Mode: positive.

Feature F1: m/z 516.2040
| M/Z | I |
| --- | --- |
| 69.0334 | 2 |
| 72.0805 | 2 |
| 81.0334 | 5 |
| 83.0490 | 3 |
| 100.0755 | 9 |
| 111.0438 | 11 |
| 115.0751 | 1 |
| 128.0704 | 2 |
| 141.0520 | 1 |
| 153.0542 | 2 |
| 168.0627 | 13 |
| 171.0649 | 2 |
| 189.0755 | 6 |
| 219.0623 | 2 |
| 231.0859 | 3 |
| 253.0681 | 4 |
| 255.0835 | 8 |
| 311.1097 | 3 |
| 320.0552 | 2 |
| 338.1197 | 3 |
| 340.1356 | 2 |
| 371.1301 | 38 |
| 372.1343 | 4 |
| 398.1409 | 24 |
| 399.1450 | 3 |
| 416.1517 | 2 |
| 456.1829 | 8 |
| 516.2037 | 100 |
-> Precursor loses C2H4O2 to 456.1829. Small ions: 153.0542 C8H9O3+, 111.0438 C6H7O2+, 100.0755 C5H10NO+, 83.0490 C5H7O+, 81.0334 C5H5O+, 69.0334 C4H5O+. Formula candidates: C27H34NO7S+, score 0.38. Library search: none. It comes off at 3.7 min.

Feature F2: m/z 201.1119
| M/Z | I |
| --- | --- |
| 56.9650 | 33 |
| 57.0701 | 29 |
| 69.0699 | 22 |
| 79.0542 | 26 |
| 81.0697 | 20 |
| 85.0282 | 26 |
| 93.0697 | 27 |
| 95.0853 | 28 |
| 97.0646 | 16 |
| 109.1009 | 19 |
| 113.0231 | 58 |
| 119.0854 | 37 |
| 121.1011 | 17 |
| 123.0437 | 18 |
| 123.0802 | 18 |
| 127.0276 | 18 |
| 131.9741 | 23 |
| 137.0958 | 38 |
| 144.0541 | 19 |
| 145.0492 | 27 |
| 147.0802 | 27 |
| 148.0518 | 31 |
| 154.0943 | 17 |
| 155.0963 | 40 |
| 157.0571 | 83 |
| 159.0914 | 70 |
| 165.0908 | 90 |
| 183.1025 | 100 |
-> Ion C10H17O4+, likely [M+H]+ of C10H16O4; structure open. It comes off at 3.4 min.

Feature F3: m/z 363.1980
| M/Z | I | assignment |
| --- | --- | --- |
| 86.0599 | 4 |  |
| 97.0282 | 4 |  |
| 101.0596 | 3 |  |
| 120.0806 | 5 | C8H10N+ |
| 132.0805 | 18 | C9H10N+ |
| 160.0754 | 5 | C10H10NO+ |
| 163.0723 | 100 | C6H7N6+ |
| 164.0768 | 3 |  |
| 166.0858 | 5 | C9H12NO2+ |
| 177.0880 | 62 | C7H9N6+ |
| 178.0855 | 10 | C10H12NO2+ |
| 202.1223 | 34 |  |
| 203.1257 | 8 |  |
| 207.0985 | 76 |  |
| 208.1015 | 4 |  |
| 220.1328 | 4 |  |
| 225.1091 | 9 |  |
| 230.1170 | 3 |  |
| 239.1246 | 23 |  |
| 248.1277 | 37 |  |
| 249.1309 | 9 |  |
| 255.1196 | 12 |  |
| 269.1351 | 17 | C10H17N6O3+ loss of C3H10O3 |
| 283.1509 | 6 | C11H19N6O3+ loss of C2H8O3 |
| 287.1449 | 3 |  |
| 301.1620 | 3 |  |
| 316.1538 | 4 |  |
| 323.0429 | 3 |  |
-> Ion C13H27N6O6+, likely [M+H]+ of C13H26N6O6; structure open. Estimated probability 0.89. It comes off at 3.4 min.
Structure candidates for C13H26N6O6 [M+H]+, most likely first: COCN(CO)c1nc(N(CO)COC)nc(N(COC)COC)n1 (46%); COCN(COC)c1nc(N(CO)CO)nc(N(COC)COC)n1 (23%); not listed (31%)

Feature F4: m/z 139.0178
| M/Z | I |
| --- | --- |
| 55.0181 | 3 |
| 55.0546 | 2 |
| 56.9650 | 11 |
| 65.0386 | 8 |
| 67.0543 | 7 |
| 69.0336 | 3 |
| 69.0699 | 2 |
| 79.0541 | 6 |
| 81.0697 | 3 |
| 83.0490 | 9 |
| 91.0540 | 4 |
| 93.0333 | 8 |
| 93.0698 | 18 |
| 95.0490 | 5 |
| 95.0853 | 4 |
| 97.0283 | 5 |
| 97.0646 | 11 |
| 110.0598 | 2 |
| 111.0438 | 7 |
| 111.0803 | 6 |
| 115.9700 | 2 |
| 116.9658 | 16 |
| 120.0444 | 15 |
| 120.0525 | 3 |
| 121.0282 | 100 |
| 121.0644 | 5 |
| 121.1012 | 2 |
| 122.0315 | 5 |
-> Small ions: 65.0386 C5H5+. Formula: undetermined. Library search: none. It comes off at 3.5 min.

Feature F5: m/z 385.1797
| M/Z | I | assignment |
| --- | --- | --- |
| 261.1066 | 100 | C8H15N5O5+• |
| 262.1095 | 6 |  |
| 323.1431 | 22 | C11H20N6NaO4+ loss of C2H6O2 |
| 324.1456 | 2 |  |
| 337.1587 | 73 | C12H22N6NaO4+ loss of CH4O2 |
| 338.1617 | 6 |  |
-> Ion formula probably C13H26N6NaO6+. Estimated probability 0.67. It comes off at 3.4 min.
Structure candidates for C13H26N6O6 [M+Na]+, most likely first: COCN(COC)c1nc(N(CO)CO)nc(N(COC)COC)n1 (32%); COCN(CO)c1nc(N(CO)COC)nc(N(COC)COC)n1 (12%); not listed (56%)

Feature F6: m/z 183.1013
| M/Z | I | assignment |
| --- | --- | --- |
| 55.0545 | 1 | C4H7+ |
| 57.0701 | 5 | C4H9+ |
| 67.0542 | 4 | C5H7+ |
| 72.0807 | 18 |  |
| 79.0541 | 1 | C6H7+ |
| 81.0334 | 2 | C5H5O+ |
| 81.0698 | 1 | C6H9+ |
| 83.0490 | 2 | C5H7O+ |
| 85.0646 | 1 |  |
| 91.0540 | 1 | C7H7+ loss of C3H8O3 |
| 93.0697 | 2 | C7H9+ loss of C3H6O3 |
| 95.0490 | 5 | C6H7O+ loss of C4H8O2 |
| 95.0853 | 2 | C7H11+ loss of C3H4O3 |
| 97.0282 | 1 |  |
| 100.0755 | 10 |  |
| 109.1010 | 2 | C8H13+ loss of C2H2O3 |
| 111.0439 | 2 | C6H7O2+ loss of C4H8O |
| 113.9635 | 1 |  |
| 119.0853 | 2 | C9H11+ loss of CH2O2 + H2O |
| 123.0438 | 12 | C7H7O2+ loss of C3H8O |
| 123.0800 | 1 | C8H11O+ loss of C2H4O2 |
| 125.0593 | 1 | C7H9O2+ loss of C3H6O |
| 137.0958 | 2 | C9H13O+ loss of CH2O2 |
| 139.0751 | 1 | C8H11O2+ loss of C2H4O |
| 156.1381 | 3 |  |
| 165.0905 | 1 | C10H13O2+ loss of H2O |
| 167.0700 | 1 | C9H11O3+ loss of CH4 |
| 183.1012 | 100 | C10H15O3+ (precursor) |
-> The ion is C10H15O3+. Estimated probability 0.98. It comes off at 3.6 min.

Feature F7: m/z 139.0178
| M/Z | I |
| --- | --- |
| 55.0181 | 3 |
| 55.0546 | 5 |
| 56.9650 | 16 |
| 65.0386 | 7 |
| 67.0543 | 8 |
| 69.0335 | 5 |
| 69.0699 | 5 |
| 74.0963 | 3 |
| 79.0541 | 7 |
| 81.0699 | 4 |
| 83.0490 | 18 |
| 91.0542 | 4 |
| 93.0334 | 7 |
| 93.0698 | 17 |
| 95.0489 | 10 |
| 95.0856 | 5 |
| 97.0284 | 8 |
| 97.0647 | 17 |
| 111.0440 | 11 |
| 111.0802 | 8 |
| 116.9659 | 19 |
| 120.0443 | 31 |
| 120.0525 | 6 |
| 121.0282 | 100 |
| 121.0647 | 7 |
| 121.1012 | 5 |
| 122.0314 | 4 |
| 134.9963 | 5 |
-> Likely calcium adduct ion: CaC4H7N2O+. This scan alone may not settle the call. Estimated probability 0.77. It comes off at 3.9 min.

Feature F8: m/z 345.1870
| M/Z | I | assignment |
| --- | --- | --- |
| 163.0722 | 40 | C6H7N6+ |
| 164.0746 | 1 |  |
| 177.0879 | 100 | C7H9N6+ |
| 178.0920 | 4 |  |
| 207.0984 | 60 |  |
| 208.1017 | 3 |  |
| 239.1245 | 7 | C9H15N6O2+ |
| 253.1401 | 5 | C10H17N6O2+ loss of C3H8O3 |
| 269.1348 | 4 |  |
| 283.1508 | 6 | C11H19N6O3+ loss of C2H6O2 |
-> Ion formula probably C13H25N6O5+. This ion alone may not settle the call. Estimated probability 0.72. It comes off at 4.0 min.

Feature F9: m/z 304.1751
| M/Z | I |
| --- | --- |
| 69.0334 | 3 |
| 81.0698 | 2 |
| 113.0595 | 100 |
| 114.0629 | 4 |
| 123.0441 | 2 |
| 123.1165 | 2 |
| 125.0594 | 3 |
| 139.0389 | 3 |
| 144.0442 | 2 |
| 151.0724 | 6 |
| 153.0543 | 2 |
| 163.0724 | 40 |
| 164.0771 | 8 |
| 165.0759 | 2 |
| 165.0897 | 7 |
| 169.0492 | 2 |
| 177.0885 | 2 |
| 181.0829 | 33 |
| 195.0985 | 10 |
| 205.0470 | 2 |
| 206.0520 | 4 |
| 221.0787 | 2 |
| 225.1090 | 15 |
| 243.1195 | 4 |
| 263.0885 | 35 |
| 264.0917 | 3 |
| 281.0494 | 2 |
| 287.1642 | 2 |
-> Tentatively C=C(C)C(=O)OCCOCCOCCOC(=O)C(=C)C (C14H22O6, [M+NH4]+). Some main peaks are unassigned, so the spectrum may be mixed. It comes off at 3.3 min.

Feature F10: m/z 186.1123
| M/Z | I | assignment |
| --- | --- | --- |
| 55.0544 | 8 | C4H7+ |
| 57.0701 | 100 | C4H9+ |
| 67.0542 | 28 | C5H7+ |
| 71.0490 | 10 | C4H7O+ |
| 79.0541 | 10 | C6H7+ |
| 81.0697 | 81 | C6H9+ |
| 85.0282 | 48 | C4H5O2+ |
| 85.0646 | 25 | C5H9O+ |
| 91.0541 | 9 | C7H7+ loss of C2H9NO3 |
| 93.0697 | 12 | C7H9+ loss of C2H7NO3 |
| 102.0548 | 84 | C4H8NO2+ loss of C5H8O |
| 102.0911 | 93 | C5H12NO+ loss of C4H4O2 |
| 107.0853 | 12 | C8H11+ loss of CH5NO3 |
| 109.1010 | 7 | C8H13+ loss of CH3NO3 |
| 121.1009 | 38 |  |
| 122.1041 | 7 |  |
| 123.0801 | 8 | C8H11O+ loss of CH5NO2 |
| 123.1165 | 29 |  |
| 125.0593 | 10 | C7H9O2+ loss of C2H7NO |
| 125.0959 | 7 | C8H13O+ loss of CH3NO2 |
| 126.0629 | 8 |  |
| 133.1009 | 13 |  |
| 139.1115 | 9 |  |
| 140.0790 | 10 |  |
| 149.0958 | 10 |  |
| 151.1114 | 9 |  |
| 159.0801 | 7 |  |
| 167.1063 | 25 |  |
-> Ion C9H16NO3+, likely [M+H]+ of C9H15NO3; structure open. Estimated probability 0.81. It comes off at 3.5 min.
Structure candidates for C9H15NO3 [M+H]+, most likely first: CC(=O)CC(=O)NC(=O)CC(C)C (in silico) (7%); 2-methyl-N-(3-oxobutanoyl)butanamide, CCC(C)C(=O)NC(=O)CC(C)=O (6%); N-(3-oxobutanoyl)pentanamide, CCCCC(=O)NC(=O)CC(C)=O (4%); not listed (83%)

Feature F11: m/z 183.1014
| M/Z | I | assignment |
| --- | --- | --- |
| 55.0544 | 3 | C4H7+ |
| 57.0701 | 4 | C4H9+ |
| 67.0542 | 3 | C5H7+ |
| 72.0807 | 17 |  |
| 83.0490 | 3 | C5H7O+ |
| 93.0698 | 3 | C7H9+ loss of C3H6O3 |
| 95.0490 | 4 | C6H7O+ loss of C4H8O2 |
| 95.0854 | 3 | C7H11+ loss of C3H4O3 |
| 97.0646 | 2 | C6H9O+ loss of C4H6O2 |
| 100.0755 | 12 |  |
| 109.1010 | 2 | C8H13+ loss of C2H2O3 |
| 111.0439 | 8 | C6H7O2+ loss of C4H8O |
| 113.9635 | 5 |  |
| 119.0854 | 3 | C9H11+ loss of CH2O2 + H2O |
| 123.0438 | 12 | C7H7O2+ loss of C3H8O |
| 123.0801 | 2 | C8H11O+ loss of C2H4O2 |
| 125.0595 | 10 | C7H9O2+ loss of C3H6O |
| 131.9740 | 2 |  |
| 137.0960 | 2 | C9H13O+ loss of CH2O2 |
| 139.0752 | 12 | C8H11O2+ loss of C2H4O |
| 141.0544 | 3 | C7H9O3+ loss of C3H6 |
| 147.0801 | 2 | C10H11O+ loss of 2 H2O |
| 156.1381 | 2 |  |
| 159.9688 | 2 |  |
| 165.0907 | 8 | C10H13O2+ loss of H2O |
| 166.0852 | 3 |  |
| 167.0700 | 7 | C9H11O3+ loss of CH4 |
| 183.1013 | 100 | C10H15O3+ (precursor) |
-> The ion is C10H15O3+. Estimated probability 0.98. It comes off at 3.8 min.

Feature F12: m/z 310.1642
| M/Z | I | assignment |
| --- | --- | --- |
| 59.0493 | 8 | C3H7O+ |
| 69.0700 | 3 |  |
| 81.0698 | 6 | C6H9+ |
| 93.0697 | 3 |  |
| 95.0855 | 5 | C7H11+ |
| 99.0439 | 4 |  |
| 107.0855 | 4 | C8H11+ |
| 125.0958 | 6 | C8H13O+ |
| 139.0390 | 4 |  |
| 151.0387 | 18 | C8H7O3+ |
| 152.0424 | 5 |  |
| 159.0650 | 7 | C7H11O4+ |
| 160.0684 | 7 |  |
| 168.0778 | 34 | C9H12O3+• |
| 196.0948 | 6 |  |
| 203.1065 | 5 | C13H15O2+ |
| 212.9714 | 28 |  |
| 223.0943 | 4 |  |
| 226.9508 | 21 |  |
| 230.9821 | 32 |  |
| 247.1084 | 11 |  |
| 253.9979 | 7 |  |
| 265.1066 | 100 | C14H17O5+ loss of C2H7N |
| 266.1103 | 8 |  |
| 286.0865 | 3 |  |
| 287.0441 | 5 |  |
| 293.1111 | 4 |  |
| 293.2105 | 5 |  |
-> Ion C16H24NO5+, likely [M+NH4]+ of C16H20O5; structure open. Estimated probability 0.78. It comes off at 3.8 min.

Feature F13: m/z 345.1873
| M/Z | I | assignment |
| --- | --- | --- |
| 163.0723 | 54 |  |
| 164.0766 | 1 |  |
| 177.0879 | 100 |  |
| 178.0919 | 4 |  |
| 207.0985 | 58 |  |
| 208.1019 | 3 |  |
| 239.1246 | 8 | C11H20NaO4+ |
| 253.1401 | 4 |  |
| 269.1351 | 5 | C12H22NaO5+ loss of C3H8O2 |
| 283.1509 | 3 |  |
-> Ion formula probably C15H30NaO7+. This ion alone may not settle the call. Estimated probability 0.76. It comes off at 3.8 min.

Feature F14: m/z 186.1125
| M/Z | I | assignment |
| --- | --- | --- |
| 57.0701 | 100 | C4H9+ |
| 67.0543 | 12 | C5H7+ |
| 70.0651 | 6 | C4H8N+ |
| 79.0542 | 10 | C6H7+ |
| 81.0698 | 41 | C6H9+ |
| 85.0283 | 49 | C4H5O2+ |
| 85.0646 | 13 | C5H9O+ |
| 93.0698 | 11 | C7H9+ loss of C2H7NO3 |
| 95.0854 | 8 | C7H11+ loss of C2H5NO3 |
| 102.0548 | 85 | C4H8NO2+ loss of C5H8O |
| 102.0912 | 95 | C5H12NO+ loss of C4H4O2 |
| 107.0854 | 10 | C8H11+ loss of CH5NO3 |
| 121.1010 | 36 |  |
| 122.1043 | 7 |  |
| 123.0802 | 7 | C8H11O+ loss of CH5NO2 |
| 123.1166 | 12 |  |
| 125.0595 | 10 | C7H9O2+ loss of C2H7NO |
| 125.0957 | 6 | C8H13O+ loss of CH3NO2 |
| 126.0629 | 10 |  |
| 131.0855 | 5 |  |
| 139.0752 | 5 | C8H11O2+ loss of CH5NO |
| 139.1116 | 9 |  |
| 140.0782 | 12 |  |
| 145.0639 | 5 |  |
| 149.0959 | 11 |  |
| 159.0802 | 6 |  |
| 167.1056 | 21 |  |
| 168.0737 | 7 |  |
-> Ion C9H16NO3+, likely [M+H]+ of C9H15NO3; structure open. Estimated probability 0.82. It comes off at 3.7 min.
Structure candidates for C9H15NO3 [M+H]+, most likely first: CC(=O)CC(=O)NC(=O)CC(C)C (in silico) (7%); 2-methyl-N-(3-oxobutanoyl)butanamide, CCC(C)C(=O)NC(=O)CC(C)=O (6%); N-(3-oxobutanoyl)pentanamide, CCCCC(=O)NC(=O)CC(C)=O (4%); not listed (83%)

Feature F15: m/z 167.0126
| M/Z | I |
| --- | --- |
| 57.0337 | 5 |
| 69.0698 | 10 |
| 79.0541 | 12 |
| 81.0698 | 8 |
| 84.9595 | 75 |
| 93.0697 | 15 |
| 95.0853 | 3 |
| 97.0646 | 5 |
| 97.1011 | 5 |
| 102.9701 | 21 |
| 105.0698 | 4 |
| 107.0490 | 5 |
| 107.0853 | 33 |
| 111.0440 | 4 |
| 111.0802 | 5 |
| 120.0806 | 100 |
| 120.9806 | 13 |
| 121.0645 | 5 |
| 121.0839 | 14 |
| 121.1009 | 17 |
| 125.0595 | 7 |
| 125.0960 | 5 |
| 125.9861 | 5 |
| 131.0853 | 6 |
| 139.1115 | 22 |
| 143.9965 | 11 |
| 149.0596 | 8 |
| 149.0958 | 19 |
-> Likely inorganic or metal-containing ion. This scan alone may not settle the call. Estimated probability 0.78. It comes off at 3.8 min.

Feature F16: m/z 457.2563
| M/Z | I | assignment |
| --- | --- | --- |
| 71.0490 | 2 | C4H7O+ |
| 81.0696 | 2 | C6H9+ |
| 95.0852 | 2 | C7H11+ |
| 109.0646 | 2 | C7H9O+ |
| 121.0644 | 2 | C8H9O+ |
| 123.0800 | 3 | C8H11O+ |
| 173.0954 | 2 | C12H13O+ |
| 189.0908 | 3 | C12H13O2+ |
| 191.0675 | 21 | C9H12NaO3+ |
| 192.0751 | 10 |  |
| 278.0499 | 2 |  |
| 299.1623 | 2 | C17H24NaO3+ |
| 314.1657 | 3 |  |
| 325.1794 | 5 |  |
| 327.1552 | 4 | C18H24NaO4+ |
| 328.1623 | 4 |  |
| 331.1724 | 2 |  |
| 332.1761 | 4 |  |
| 341.1000 | 3 |  |
| 349.1836 | 4 |  |
| 350.1866 | 9 |  |
| 351.1898 | 4 |  |
| 403.2225 | 2 |  |
| 421.2351 | 13 |  |
| 422.2386 | 2 |  |
| 439.2440 | 9 | C25H36NaO5+ loss of H2O |
| 440.2462 | 2 |  |
| 457.2556 | 100 | C25H38NaO6+ (precursor) |
-> Ion C25H38NaO6+, likely [M+Na]+ of C25H38O6; structure open. This scan alone may not settle the call. Estimated probability 0.85. It comes off at 4.1 min.

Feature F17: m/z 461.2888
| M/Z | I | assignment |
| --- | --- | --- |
| 67.0543 | 13 | C5H7+ |
| 85.0647 | 40 | C5H9O+ |
| 95.0490 | 24 | C6H7O+ |
| 97.0647 | 22 | C6H9O+ |
| 113.0595 | 29 | C6H9O2+ |
| 121.0646 | 15 | C8H9O+ |
| 123.0802 | 43 | C8H11O+ |
| 137.0962 | 13 | C9H13O+ |
| 161.0959 | 21 | C11H13O+ |
| 171.1164 | 14 | C13H15+ |
| 179.1060 | 14 | C11H15O2+ |
| 227.1423 | 13 | C16H19O+ |
| 265.1584 | 37 |  |
| 283.1691 | 25 | C19H23O2+ |
| 293.1890 | 13 |  |
| 295.2048 | 29 | C21H27O+ |
| 301.1796 | 18 | C19H25O3+ |
| 311.1996 | 26 | C21H27O2+ |
| 313.2152 | 20 | C21H29O2+ |
| 337.2154 | 23 |  |
| 339.1940 | 18 |  |
| 389.2465 | 26 | C27H33O2+ loss of H8O4 |
| 407.2571 | 100 | C27H35O3+ loss of 3 H2O |
| 408.2596 | 17 |  |
| 425.2678 | 94 | C27H37O4+ loss of 2 H2O |
| 426.2719 | 16 |  |
| 443.2786 | 79 | C27H39O5+ loss of H2O |
| 444.2841 | 14 |  |
-> Ion C27H41O6+, likely [M+H]+ of C27H40O6; structure open. Estimated probability 0.75. It comes off at 4.0 min.

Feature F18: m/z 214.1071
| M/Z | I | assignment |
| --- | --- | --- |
| 57.0691 | 8 | C4H9+ |
| 57.0722 | 2 |  |
| 69.0688 | 2 |  |
| 70.0640 | 2 |  |
| 81.0687 | 3 |  |
| 85.0636 | 7 |  |
| 86.0952 | 7 |  |
| 93.0687 | 1 |  |
| 95.0479 | 2 |  |
| 95.0844 | 2 |  |
| 97.0999 | 2 |  |
| 100.1119 | 3 |  |
| 102.0185 | 2 |  |
| 107.0854 | 1 |  |
| 112.0755 | 2 |  |
| 116.0705 | 3 |  |
| 125.0958 | 2 |  |
| 129.0908 | 2 |  |
| 140.0339 | 2 |  |
| 144.1016 | 2 |  |
| 149.9403 | 1 |  |
| 151.0738 | 2 |  |
| 154.0858 | 3 |  |
| 156.0805 | 2 |  |
| 172.0965 | 100 | C8H14NO3+ loss of C2H2O |
| 173.0988 | 4 |  |
| 196.0964 | 4 | C10H14NO3+ loss of H2O |
| 214.1082 | 20 | C10H16NO4+ (precursor) |
-> Ion C10H16NO4+, likely [M+H]+ of C10H15NO4; structure open. Estimated probability 0.70. It comes off at 3.9 min.

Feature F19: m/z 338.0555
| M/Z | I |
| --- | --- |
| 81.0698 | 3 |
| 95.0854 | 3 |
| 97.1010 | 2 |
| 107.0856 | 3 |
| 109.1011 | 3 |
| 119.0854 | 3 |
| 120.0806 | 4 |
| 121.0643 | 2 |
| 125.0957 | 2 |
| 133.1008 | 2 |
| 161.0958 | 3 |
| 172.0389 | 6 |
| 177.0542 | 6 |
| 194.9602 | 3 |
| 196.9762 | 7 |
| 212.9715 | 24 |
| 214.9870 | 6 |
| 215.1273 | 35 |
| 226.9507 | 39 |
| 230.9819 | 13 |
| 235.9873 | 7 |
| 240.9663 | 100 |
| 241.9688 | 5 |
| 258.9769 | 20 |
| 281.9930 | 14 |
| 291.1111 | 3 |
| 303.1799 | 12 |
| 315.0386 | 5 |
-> Likely inorganic or metal-containing ion. Estimated probability 0.80. It comes off at 3.9 min.

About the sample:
Sample origin: Alternaria
MS platform: Q Exactive
Preparation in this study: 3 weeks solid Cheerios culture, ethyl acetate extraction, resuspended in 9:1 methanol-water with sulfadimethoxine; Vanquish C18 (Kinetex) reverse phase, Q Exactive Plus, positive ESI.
Time: 3 weeks
Method: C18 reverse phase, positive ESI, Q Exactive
Extract: ethyl acetate
Material: fungal culture extract
Project: Chemical and Genetic Fungal Diversity
